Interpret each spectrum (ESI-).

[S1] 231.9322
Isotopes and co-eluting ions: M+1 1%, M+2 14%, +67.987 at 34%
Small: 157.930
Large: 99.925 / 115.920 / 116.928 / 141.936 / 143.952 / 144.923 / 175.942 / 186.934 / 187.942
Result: Reads as inorganic or metal-containing ion. (p = 0.80). RT = 1215 s Energy setting: 25.

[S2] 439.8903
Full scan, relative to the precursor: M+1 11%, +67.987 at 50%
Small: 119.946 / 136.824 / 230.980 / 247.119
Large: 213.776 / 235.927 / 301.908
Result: Reads as inorganic or metal-containing ion. (p = 0.80). RT = 1216 s Energy setting: 25.

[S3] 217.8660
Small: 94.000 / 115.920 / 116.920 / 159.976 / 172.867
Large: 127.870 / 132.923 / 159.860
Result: Reads as inorganic or metal-containing ion. (p = 0.80). RT = 1216 s Energy setting: 25.

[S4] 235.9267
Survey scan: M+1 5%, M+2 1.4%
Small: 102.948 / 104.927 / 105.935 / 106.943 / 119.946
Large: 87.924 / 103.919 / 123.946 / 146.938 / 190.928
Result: Reads as inorganic or metal-containing ion. (p = 0.80). RT = 1215 s Energy setting: 25.

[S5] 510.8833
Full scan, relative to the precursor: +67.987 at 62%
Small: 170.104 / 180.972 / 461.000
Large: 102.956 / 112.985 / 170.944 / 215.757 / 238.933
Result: Reads as inorganic or metal-containing ion. (p = 0.80). RT = 1214 s Energy setting: 25.

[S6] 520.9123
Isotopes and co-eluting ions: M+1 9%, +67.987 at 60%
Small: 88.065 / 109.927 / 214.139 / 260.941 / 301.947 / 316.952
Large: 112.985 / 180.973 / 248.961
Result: Reads as inorganic or metal-containing ion. (p = 0.80). RT = 1214 s Energy setting: 25.

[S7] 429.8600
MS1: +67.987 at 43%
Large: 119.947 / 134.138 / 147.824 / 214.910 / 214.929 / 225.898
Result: Reads as inorganic or metal-containing ion. (p = 0.65). RT = 1215 s Energy setting: 25.

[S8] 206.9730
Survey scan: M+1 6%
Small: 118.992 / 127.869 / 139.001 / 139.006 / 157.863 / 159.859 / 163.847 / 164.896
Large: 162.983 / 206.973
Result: Reads as inorganic or metal-containing ion. (p = 0.80). RT = 1215 s Energy setting: 25.

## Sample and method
Sample origin: Homo sapiens
Mass spectrometer: ABI Sciex 6600 TripleTOF
Sample metadata: material: Cultured cells; genotype: circLARP2 knockout; strain: PLC/PRF/5 (PLC) hepatocellular carcinoma cell line; chromatography: HILIC; ACQUITY UPLC BEH Amide (100 x 2.1mm,1.7um)
Study: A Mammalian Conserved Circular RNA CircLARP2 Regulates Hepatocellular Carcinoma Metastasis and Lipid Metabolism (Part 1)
